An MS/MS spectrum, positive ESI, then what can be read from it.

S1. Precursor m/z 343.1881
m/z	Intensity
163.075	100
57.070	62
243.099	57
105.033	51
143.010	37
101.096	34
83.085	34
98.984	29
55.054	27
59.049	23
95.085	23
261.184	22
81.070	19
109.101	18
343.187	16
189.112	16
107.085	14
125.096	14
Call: [M+H]+ of C14H31O7P; a weak lead is bis(2-butoxyethyl) 2-hydroxyethyl phosphate, CCCCOCCOP(=O)(OCCO)OCCOCCCC or something close to it. Estimated probability 0.50. Retention 297 s.
Structure candidates for C14H31O7P [M+H]+, most likely first: 0.26 bis(2-butoxyethyl) 2-hydroxyethyl phosphate, CCCCOCCOP(=O)(OCCO)OCCOCCCC | 0.74 something else
Annotated peaks: 55.054 C4H7+ | 57.070 C4H9+ | 59.049 C3H7O+ | 81.070 C6H9+ | 83.085 C6H11+ | 95.085 C7H11+ | 98.984 H4O4P+ | 101.096 C6H13O+ | 105.033 C7H5O+ | 107.085 C8H11+ | 109.101 C8H13+ | 125.096 C8H13O+ | 143.010 C2H8O5P+ | 163.075 C10H11O2+ | 189.112 C9H17O4+ | 243.099 C8H20O6P+ | 343.187 C14H32O7P+ precursor

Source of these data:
Source given for the study: built environment
MS platform: Q Exactive
Preparation in this study: Cotton swabs moistened with 50% ethanol; extracted in ethanol-water (1:1); C18 reverse phase LC, positive ESI, Q Exactive Plus; sulfadimethoxine internal standard.
Extract: 50% ethanol
Setting: office building
Method: C18 positive ESI Q Exactive Plus
Material: wood surface swab
Surface location: couch_Rarmrest
Title: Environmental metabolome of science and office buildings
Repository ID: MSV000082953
